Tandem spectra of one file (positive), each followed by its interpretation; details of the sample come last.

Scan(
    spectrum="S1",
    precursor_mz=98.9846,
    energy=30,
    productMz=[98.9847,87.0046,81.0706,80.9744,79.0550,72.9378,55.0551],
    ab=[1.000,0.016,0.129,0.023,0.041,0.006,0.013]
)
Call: Neutral losses: H2O to 80.9744. Eluted at 51 s.

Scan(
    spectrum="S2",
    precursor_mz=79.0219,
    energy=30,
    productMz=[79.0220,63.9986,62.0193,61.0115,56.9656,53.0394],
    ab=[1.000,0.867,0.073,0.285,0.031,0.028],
    ion=["C2H7OS+ (precursor)","","","C2H5S+ loss of H2O","",""]
)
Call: Best ion formula, uncertain: C2H7OS+. Confidence 0.90. Eluted at 52 s.
Ranked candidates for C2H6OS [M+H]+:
- Dimethyl sulfoxide, C[S+](C)[O-] (0.41)
- 2-Mercaptoethanol, OCCS (0.04)
- something else (0.55)

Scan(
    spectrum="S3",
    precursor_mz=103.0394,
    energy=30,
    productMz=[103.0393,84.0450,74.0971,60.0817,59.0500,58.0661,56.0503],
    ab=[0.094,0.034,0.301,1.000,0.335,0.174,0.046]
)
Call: Best ion formula, uncertain: C4H7O3+. May be an in-source fragment. Eluted at 52 s.

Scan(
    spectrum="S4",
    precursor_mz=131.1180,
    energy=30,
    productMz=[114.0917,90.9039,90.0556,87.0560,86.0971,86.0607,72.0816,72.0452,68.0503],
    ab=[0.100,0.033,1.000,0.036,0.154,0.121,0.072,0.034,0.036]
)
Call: Likely formula C6H14N2O ([M+H]+, ion C6H15N2O+). Some main peaks are unassigned, so the spectrum may be mixed. Eluted at 53 s.

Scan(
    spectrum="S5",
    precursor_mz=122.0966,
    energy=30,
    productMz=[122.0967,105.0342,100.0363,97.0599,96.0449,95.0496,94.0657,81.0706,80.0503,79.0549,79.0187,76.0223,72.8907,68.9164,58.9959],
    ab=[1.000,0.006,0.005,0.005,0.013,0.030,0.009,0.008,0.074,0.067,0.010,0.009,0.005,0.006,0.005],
    ion=["C8H12N+ (precursor)","","","","","","C6H8N+ loss of C2H4","C6H9+ loss of C2H3N","C5H6N+ loss of C3H6","C6H7+ loss of C2H5N","","","","",""]
)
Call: Likely formula C8H11N ([M+H]+, ion C8H12N+). Confidence 0.86. Eluted at 53 s.

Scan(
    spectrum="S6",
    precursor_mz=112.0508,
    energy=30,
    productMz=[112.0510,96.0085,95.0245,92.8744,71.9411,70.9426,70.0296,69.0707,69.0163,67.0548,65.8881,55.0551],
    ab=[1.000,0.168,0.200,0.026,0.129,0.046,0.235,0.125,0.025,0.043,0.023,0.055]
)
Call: Likely formula C4H5N3O ([M+H]+, ion C4H6N3O+). Eluted at 53 s.

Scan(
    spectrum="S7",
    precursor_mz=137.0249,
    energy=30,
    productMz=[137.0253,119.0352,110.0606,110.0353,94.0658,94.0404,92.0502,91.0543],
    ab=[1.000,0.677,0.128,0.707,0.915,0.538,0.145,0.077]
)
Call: Best ion formula, uncertain: C7H6NS+. What was isolated is the M+1 isotope of that ion. The spectrum may be mixed. Eluted at 53 s.

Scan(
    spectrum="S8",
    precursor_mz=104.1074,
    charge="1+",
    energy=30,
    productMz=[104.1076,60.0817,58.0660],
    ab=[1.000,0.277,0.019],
    ion=["C5H14NO+ (precursor)","C3H10N+ protonated trimethylamine","C3H8N+ dimethyliminium"]
)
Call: [M]+ of C5H14NO, probably Choline, C[N+](C)(C)CCO. Likely class: Organonitrogen compounds. Confidence 0.83. Eluted at 54 s.
Ranked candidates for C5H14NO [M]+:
- Choline, C[N+](C)(C)CCO (0.83)
- something else (0.17)

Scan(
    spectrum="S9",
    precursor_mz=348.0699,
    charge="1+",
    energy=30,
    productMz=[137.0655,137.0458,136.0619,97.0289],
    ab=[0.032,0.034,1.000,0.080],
    ion=["","","","C5H5O2+"]
)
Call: [M+H]+ of C10H14N5O7P, probably adenosine 5'-monophosphate, Nc1ncnc2c1ncn2C1OC(COP(=O)(O)O)C(O)C1O. Likely class: Purine nucleotides. Confidence 0.79. Eluted at 54 s.
Ranked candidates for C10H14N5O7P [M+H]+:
- adenosine 5'-monophosphate, Nc1ncnc2c1ncn2C1OC(COP(=O)(O)O)C(O)C1O (0.79)
- 2'-Adenylic acid, Nc1ncnc2c1ncn2C1OC(CO)C(O)C1OP(=O)(O)O (0.05)
- 3'-AMP, Nc1ncnc2c1ncn2C1OC(CO)C(OP(=O)(O)O)C1O (0.04)
- 7-(5-O-phosphono-ribofuranosyl)-7H-purin-2-amine, N=c1nc2ncn(C3OC(COP(=O)(O)O)C(O)C3O)c2c[nH]1 (0.03)
- something else (0.09)

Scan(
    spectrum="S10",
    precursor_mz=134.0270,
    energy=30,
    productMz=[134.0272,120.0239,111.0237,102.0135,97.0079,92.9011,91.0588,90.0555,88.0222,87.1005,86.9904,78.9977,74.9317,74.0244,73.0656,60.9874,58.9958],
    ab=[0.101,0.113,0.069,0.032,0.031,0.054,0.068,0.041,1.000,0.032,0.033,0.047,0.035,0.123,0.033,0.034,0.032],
    ion=["C4H8NO2S+ (precursor)","","","","","","","C3H8NO2+ loss of CS","C3H6NS+ loss of CH2O2","","","","","C2H4NO2+ loss of C2H4S","","",""]
)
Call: Tentatively Thiazolidine-4-carboxylic acid, O=C(O)C1CSCN1 (C4H7NO2S, [M+H]+). Likely class: Carboxylic acids and derivatives. Confidence 0.65. Eluted at 54 s.
Ranked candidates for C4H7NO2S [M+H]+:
- Thiazolidine-4-carboxylic acid, O=C(O)C1CSCN1 (0.65)
- 2-amino-4-sulfanylidenebutanoic acid, NC(CC=S)C(=O)O (0.06)
- something else (0.29)

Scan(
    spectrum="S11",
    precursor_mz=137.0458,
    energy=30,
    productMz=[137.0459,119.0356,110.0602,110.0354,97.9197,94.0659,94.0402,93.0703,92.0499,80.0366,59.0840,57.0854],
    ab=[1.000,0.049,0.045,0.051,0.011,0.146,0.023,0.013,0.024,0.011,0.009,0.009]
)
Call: Likely formula C5H4N4O ([M+H]+, ion C5H5N4O+). Eluted at 54 s.

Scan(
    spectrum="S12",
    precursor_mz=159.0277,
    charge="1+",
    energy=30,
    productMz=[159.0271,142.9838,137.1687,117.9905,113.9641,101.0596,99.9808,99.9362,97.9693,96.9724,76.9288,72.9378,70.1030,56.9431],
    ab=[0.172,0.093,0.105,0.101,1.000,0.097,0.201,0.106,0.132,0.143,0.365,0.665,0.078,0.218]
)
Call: Ion formula C5H4N4NaO+; adduct and structure open. Another ion of the same compound would help confirm this. Some main peaks are unassigned, so the spectrum may be mixed. Eluted at 55 s.

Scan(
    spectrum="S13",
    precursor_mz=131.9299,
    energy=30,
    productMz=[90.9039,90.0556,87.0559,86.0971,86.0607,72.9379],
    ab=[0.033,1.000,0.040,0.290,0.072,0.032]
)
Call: No annotation. The spectrum may be mixed. Eluted at 55 s.

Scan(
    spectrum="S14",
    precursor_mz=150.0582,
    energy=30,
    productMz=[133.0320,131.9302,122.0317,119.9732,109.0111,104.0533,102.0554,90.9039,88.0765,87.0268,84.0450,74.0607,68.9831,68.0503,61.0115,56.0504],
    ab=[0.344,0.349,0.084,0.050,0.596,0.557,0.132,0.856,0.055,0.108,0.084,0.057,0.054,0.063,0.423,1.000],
    ion=["C5H9O2S+ loss of NH3","","","","","C4H10NS+ loss of CH2O2","C4H8NO2+ loss of CH4S","","C4H10NO+ loss of CH2OS","C4H7S+ loss of CH5NO2","C4H6NO+ loss of CH6OS","C3H8NO+ loss of C2H4OS","","C4H6N+ loss of CH6O2S","C2H5S+ loss of C3H7NO2","C3H6N+ loss of C2H6O2S"]
)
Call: [M+H]+ of C5H11NO2S, probably Methionine, CSCCC(N)C(=O)O. Likely class: Carboxylic acids and derivatives. Confidence 0.81. The spectrum may be mixed. Eluted at 56 s.
Ranked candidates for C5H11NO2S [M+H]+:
- Methionine, CSCCC(N)C(=O)O (0.81)
- something else (0.19)

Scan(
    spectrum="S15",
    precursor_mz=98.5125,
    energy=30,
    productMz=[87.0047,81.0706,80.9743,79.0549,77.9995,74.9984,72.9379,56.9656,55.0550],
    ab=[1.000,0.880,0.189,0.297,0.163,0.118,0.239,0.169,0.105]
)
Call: No annotation. The spectrum may be mixed. Eluted at 56 s.

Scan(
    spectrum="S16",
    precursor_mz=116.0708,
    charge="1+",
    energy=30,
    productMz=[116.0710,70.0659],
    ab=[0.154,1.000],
    ion=["C5H10NO2+ (precursor)","C4H8N+ pyrrolinium (proline/pyrrolidine immonium)"]
)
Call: [M+H]+ of C5H9NO2, probably Proline, O=C(O)C1CCCN1. Likely class: Carboxylic acids and derivatives. This scan alone may not settle the call. Confidence 0.86. Eluted at 57 s.
Ranked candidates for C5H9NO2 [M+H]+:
- Proline, O=C(O)C1CCCN1 (0.86)
- something else (0.14)

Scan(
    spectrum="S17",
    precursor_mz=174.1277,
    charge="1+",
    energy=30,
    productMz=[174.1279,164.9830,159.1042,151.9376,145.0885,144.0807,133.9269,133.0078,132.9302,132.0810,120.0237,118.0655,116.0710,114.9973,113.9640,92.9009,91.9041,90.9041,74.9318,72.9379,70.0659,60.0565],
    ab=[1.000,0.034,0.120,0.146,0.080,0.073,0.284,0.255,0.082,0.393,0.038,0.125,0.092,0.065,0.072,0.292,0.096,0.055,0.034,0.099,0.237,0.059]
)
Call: Ion formula C12H16N+; adduct and structure open. Eluted at 58 s.

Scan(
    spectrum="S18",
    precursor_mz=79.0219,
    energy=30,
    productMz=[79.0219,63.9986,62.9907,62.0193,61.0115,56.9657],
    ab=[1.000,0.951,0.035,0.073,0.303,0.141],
    ion=["C2H7OS+ (precursor)","","","","C2H5S+ loss of H2O",""]
)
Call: Best ion formula, uncertain: C2H7OS+. Confidence 0.90. Eluted at 59 s.
Ranked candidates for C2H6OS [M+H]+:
- Dimethyl sulfoxide, C[S+](C)[O-] (0.41)
- 2-Mercaptoethanol, OCCS (0.04)
- something else (0.55)

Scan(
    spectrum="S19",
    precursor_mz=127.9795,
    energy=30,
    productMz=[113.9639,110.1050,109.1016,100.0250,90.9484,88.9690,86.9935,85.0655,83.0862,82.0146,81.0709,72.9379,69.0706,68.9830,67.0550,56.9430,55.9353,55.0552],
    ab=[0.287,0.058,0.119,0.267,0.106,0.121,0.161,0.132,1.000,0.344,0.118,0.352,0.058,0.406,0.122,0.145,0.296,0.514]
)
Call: Unknown. Eluted at 59 s.

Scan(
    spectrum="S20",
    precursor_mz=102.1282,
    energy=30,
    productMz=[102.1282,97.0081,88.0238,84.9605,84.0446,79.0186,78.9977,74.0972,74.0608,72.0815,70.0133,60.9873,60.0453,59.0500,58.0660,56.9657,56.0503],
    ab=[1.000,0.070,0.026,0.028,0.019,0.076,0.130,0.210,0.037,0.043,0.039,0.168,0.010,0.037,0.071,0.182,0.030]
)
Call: Neutral losses: C2H4 to 74.0972. By mass alone: 74.0972 C4H12N+, 72.0815 C4H10N+, 58.0660 C3H8N+. The spectrum may be mixed. Eluted at 60 s.

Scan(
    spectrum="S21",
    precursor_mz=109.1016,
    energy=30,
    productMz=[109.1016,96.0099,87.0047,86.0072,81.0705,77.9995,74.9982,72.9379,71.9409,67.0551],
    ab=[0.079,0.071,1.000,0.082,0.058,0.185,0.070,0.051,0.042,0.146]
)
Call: Ion formula C8H13+; adduct and structure open. This scan alone may not settle the call. Some main peaks are unassigned, so the spectrum may be mixed. Eluted at 63 s.

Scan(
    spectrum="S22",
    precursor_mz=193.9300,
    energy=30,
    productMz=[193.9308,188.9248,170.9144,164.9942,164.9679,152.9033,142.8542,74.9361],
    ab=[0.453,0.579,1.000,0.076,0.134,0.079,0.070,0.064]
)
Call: Likely inorganic or metal-containing ion. This scan alone may not settle the call. Confidence 0.78. Eluted at 65 s.

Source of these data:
Sample origin: Homo sapiens
MS platform: Thermo Q Exactive Orbitrap
Strain: T24 bladder cancer cell line
Time: 24 h
Treatment: normoxia (control)
Material: cultured cells
Method: positive mode, reversed phase
This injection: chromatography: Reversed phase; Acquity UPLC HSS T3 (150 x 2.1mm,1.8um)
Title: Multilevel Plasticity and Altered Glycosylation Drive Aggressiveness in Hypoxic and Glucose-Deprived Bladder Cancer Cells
